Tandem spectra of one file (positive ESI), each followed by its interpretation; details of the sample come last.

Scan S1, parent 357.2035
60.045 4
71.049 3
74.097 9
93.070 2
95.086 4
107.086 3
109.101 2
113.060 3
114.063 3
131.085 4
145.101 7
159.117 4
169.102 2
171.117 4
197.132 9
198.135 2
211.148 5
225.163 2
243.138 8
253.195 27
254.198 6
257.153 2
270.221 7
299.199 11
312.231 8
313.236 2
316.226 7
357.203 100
Likely formula C20H30O4 ([M+Na]+, ion C20H30NaO4+). Retention time: 448 s.
Peak formulas, by exact mass: 357.203: precursor; 299.199: C18H28NaO2+ (C2H2O2 lost); 253.195: C19H25+ (CH5NaO4 lost); 243.138: C16H19O2+ (C4H11NaO2 lost); 225.163: C17H21+ (C3H9NaO4 lost); 211.148: C16H19+ (C4H11NaO4 lost); 197.132: C15H17+ (C5H13NaO4 lost); 171.117: C13H15+ (C7H15NaO4 lost); 169.102: C13H13+ (C7H17NaO4 lost); 159.117: C12H15+ (C8H15NaO4 lost); 145.101: C11H13+; 131.085: C10H11+; 113.060: C6H9O2+; 109.101: C8H13+; 107.086: C8H11+; 95.086: C7H11+; 93.070: C7H9+; 71.049: C4H7O+

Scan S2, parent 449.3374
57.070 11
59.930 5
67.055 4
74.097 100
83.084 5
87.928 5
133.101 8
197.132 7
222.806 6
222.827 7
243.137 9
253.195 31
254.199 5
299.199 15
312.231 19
Best ion formula, uncertain: C26H45N2O4+. Another ion of the same compound would help confirm this. Retention time: 448 s.
Peak formulas, by exact mass: 243.137: C16H19O2+; 197.132: C15H17+; 133.101: C10H13+; 74.097: C4H12N+; 67.055: C5H7+; 57.070: C4H9+

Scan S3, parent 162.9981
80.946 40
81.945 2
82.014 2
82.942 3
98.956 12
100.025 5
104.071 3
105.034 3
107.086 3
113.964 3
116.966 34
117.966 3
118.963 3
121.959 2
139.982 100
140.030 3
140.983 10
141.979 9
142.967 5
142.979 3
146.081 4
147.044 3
Likely inorganic or metal-containing ion. Retention time: 450 s.

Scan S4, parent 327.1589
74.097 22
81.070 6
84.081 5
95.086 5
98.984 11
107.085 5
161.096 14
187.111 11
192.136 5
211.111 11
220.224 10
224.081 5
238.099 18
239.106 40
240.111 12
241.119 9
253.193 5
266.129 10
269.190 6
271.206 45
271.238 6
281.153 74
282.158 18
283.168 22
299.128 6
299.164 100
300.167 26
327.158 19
Composition C20H23O4+; not identified further. A better scan would help confirm this. Retention time: 452 s.
Peak formulas, by exact mass: 327.158: precursor; 299.164: C19H23O3+ (CO lost); 299.128: C18H19O4+ (C2H4 lost); 281.153: C19H21O2+ (CH2O2 lost); 239.106: C16H15O2+ (C4H8O2 lost); 238.099: C16H14O2+•; 187.111: C13H15O+ (C7H8O3 lost); 161.096: C11H13O+ (C9H10O3 lost); 107.085: C8H11+; 95.086: C7H11+; 81.070: C6H9+

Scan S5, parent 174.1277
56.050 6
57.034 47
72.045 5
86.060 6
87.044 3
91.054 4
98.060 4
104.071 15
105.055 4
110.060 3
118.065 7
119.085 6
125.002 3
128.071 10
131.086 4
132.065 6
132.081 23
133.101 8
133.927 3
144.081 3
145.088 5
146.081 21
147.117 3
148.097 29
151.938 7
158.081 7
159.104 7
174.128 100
Best ion formula, uncertain: C12H16N+. Retention time: 454 s.

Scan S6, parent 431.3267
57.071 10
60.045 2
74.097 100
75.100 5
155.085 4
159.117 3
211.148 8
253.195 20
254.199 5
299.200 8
Best ion formula, uncertain: C26H43N2O3+. Retention time: 454 s.
Peak formulas, by exact mass: 253.195: C19H25+ (C7H18N2O3 lost); 211.148: C16H19+; 74.097: C4H12N+; 57.071: C4H9+

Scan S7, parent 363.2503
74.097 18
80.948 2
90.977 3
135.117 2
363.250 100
Composition C20H36NaO4+; not identified further. A better scan would help confirm this. Retention time: 455 s.

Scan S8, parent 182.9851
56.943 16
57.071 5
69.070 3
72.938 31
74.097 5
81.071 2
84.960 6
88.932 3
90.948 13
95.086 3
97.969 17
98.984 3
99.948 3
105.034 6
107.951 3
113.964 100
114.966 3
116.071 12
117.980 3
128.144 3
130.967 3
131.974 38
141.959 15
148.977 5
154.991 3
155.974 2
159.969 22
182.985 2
Likely inorganic or metal-containing ion. Retention time: 457 s.

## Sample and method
Source given for the study: environmental samples
Acquired on: Q Exactive HF
Study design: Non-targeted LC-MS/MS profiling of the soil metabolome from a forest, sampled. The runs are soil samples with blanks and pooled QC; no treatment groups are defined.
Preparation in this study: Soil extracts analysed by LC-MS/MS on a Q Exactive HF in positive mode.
Method: positive mode LC-MS/MS, Q Exactive HF
Setting: forest
Material: forest soil
Title: Tuebingen Forest Soil Meta-Metabolome
